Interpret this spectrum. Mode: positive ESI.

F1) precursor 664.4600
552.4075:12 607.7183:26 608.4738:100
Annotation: Tentative composition C42H64O4P+. What was isolated is the M+1 isotope of that ion. It comes off at 21.3 min.

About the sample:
MS platform: LTQ Velos ETD
Run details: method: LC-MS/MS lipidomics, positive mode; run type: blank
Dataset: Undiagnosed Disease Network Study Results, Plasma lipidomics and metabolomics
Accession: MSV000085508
